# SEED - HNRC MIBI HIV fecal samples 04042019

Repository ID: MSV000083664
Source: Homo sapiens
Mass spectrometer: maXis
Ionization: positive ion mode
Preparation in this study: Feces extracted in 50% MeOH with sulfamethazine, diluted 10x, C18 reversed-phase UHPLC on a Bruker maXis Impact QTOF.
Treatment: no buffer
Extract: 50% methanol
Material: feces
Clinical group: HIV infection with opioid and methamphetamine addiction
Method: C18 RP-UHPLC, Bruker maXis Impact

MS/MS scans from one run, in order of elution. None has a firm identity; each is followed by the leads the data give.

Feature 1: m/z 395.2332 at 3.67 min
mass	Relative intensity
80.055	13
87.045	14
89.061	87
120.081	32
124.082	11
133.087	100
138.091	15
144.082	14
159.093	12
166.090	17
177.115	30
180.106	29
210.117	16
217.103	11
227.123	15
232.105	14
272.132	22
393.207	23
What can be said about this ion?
Fragments with one fitting formula: 144.082 C10H10N+, 120.081 C8H10N+, 87.045 C4H7O2+. Often a marker: 120.081 (phenylalanine immonium); isomers are possible. Formula: undetermined. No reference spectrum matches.

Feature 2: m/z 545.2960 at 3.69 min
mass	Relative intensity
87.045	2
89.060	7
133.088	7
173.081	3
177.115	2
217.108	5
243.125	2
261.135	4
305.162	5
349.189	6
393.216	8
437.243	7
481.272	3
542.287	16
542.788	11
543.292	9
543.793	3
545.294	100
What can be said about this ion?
Fragments with one fitting formula: 89.060 C4H9O2+, 87.045 C4H7O2+. Often a marker: 89.060 (polyethylene glycol unit); isomers are possible. Formula: undetermined. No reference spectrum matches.

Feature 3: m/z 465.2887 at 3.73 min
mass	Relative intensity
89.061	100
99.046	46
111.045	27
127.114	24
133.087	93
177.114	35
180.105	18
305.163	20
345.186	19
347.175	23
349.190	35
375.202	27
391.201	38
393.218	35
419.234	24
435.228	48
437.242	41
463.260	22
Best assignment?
Fragments with one fitting formula: 111.045 C6H7O2+, 89.061 C4H9O2+. Often a marker: 89.061 (polyethylene glycol unit); isomers are possible. Formula: undetermined. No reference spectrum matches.

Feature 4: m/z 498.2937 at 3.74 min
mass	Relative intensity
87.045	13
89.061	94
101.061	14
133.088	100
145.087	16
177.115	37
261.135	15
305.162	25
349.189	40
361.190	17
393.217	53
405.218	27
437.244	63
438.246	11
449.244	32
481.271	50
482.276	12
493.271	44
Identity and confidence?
Fragments with one fitting formula: 89.061 C4H9O2+, 87.045 C4H7O2+. Often a marker: 89.061 (polyethylene glycol unit); isomers are possible. Formula: undetermined. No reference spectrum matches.

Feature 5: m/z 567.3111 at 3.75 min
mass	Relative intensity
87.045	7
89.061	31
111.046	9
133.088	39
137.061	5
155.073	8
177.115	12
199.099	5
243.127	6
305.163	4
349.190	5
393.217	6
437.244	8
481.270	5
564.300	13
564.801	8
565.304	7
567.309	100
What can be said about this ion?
Fragments with one fitting formula: 89.061 C4H9O2+, 87.045 C4H7O2+. Often a marker: 89.061 (polyethylene glycol unit); isomers are possible. Formula: undetermined. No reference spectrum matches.

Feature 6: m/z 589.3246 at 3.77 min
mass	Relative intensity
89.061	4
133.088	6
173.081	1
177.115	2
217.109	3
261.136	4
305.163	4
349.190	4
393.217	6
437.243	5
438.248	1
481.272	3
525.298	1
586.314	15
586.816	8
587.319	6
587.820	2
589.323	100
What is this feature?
Fragments with one fitting formula: 89.061 C4H9O2+. Often a marker: 89.061 (polyethylene glycol unit); isomers are possible. Formula: undetermined. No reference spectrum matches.

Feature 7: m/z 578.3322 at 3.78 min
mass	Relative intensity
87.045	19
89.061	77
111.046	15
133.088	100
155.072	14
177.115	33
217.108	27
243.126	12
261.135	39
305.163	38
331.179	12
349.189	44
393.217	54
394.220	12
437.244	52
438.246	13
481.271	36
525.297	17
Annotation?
Fragments with one fitting formula: 89.061 C4H9O2+, 87.045 C4H7O2+. Often a marker: 89.061 (polyethylene glycol unit); isomers are possible. Formula: undetermined. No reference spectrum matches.

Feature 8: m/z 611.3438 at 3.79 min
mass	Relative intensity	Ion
89.061	5
133.088	7
177.115	2
217.108	2
261.135	3	C13H17N4O2+
305.163	3
345.188	6	C17H29O7+
349.190	3	C22H25N2O2+
393.217	4	C24H29N2O3+
437.244	4
470.274	5
481.271	2	C28H37N2O5+
486.270	6
608.327	16
608.830	10
609.331	7
609.835	2
611.338	100
What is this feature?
C33H47N4O7+; most likely C33H46N4O7 as [M+H]+. No structure assigned. A better scan would help confirm this. Estimated probability 0.83.
Candidates for C33H46N4O7 [M+H]+, with the chance of each: CCC1C(C=C2NC(Cc3[nH]c(CC4NC(=O)C(C(C)O)=C4C)c(C)c3CCC(=O)O)=C(CCC(=O)O)C2C)NC(=O)C1C, p=0.05; CC=C1C(O)NC(Cc2[nH]c(C=c3[nH]c(=C(O)C4NC(=O)C(C)C4CC)c(C)c3CCC(=O)O)c(CCC(=O)O)c2C)C1C, p=0.05; other, p=0.90

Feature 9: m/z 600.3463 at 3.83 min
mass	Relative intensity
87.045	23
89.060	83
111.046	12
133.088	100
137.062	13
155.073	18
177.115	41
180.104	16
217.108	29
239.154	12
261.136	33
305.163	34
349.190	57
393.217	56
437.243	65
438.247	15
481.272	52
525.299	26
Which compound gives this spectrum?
Fragments with one fitting formula: 89.060 C4H9O2+, 87.045 C4H7O2+. Often a marker: 89.060 (polyethylene glycol unit); isomers are possible. Formula: undetermined. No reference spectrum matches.

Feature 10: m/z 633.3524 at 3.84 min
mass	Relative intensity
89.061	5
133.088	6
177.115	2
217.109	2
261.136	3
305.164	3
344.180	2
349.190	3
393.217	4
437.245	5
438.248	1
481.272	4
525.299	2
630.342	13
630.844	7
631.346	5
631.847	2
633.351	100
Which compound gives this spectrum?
Fragments with one fitting formula: 89.061 C4H9O2+. Often a marker: 89.061 (polyethylene glycol unit); isomers are possible. Formula: undetermined. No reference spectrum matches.

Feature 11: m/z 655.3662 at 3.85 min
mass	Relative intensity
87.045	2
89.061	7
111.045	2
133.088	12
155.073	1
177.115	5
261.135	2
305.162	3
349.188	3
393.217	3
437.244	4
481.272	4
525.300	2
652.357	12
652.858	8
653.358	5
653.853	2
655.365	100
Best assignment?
Fragments with one fitting formula: 111.045 C6H7O2+, 87.045 C4H7O2+. Formula: undetermined. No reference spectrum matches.

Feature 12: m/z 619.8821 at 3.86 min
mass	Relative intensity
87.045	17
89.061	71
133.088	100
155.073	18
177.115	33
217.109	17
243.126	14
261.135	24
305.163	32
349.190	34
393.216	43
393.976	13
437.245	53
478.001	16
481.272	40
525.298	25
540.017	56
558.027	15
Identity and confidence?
Fragments with one fitting formula: 89.061 C4H9O2+, 87.045 C4H7O2+. Often a marker: 89.061 (polyethylene glycol unit); isomers are possible. Formula: undetermined. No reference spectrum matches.

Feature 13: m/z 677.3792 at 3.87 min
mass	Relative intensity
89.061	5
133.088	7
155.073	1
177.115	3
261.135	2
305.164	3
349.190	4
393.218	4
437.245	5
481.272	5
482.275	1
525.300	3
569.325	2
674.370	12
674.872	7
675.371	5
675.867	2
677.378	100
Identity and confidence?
Fragments with one fitting formula: 89.061 C4H9O2+. Often a marker: 89.061 (polyethylene glycol unit); isomers are possible. Formula: undetermined. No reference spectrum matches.

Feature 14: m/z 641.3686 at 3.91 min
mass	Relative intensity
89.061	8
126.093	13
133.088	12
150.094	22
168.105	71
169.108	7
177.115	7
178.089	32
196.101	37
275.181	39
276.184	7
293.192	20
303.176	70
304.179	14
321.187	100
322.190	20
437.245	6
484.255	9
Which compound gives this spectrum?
The ion at 321.187 would be the monomer if this is a proton-bound dimer. Fragments with one fitting formula: 89.061 C4H9O2+. Formula: undetermined. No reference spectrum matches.

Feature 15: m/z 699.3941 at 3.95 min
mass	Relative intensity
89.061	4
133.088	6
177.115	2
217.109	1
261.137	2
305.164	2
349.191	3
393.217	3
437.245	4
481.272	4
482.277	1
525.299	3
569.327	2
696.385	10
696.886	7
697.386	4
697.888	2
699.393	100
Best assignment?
Fragments with one fitting formula: 89.061 C4H9O2+. Often a marker: 89.061 (polyethylene glycol unit); isomers are possible. Formula: undetermined. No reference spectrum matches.
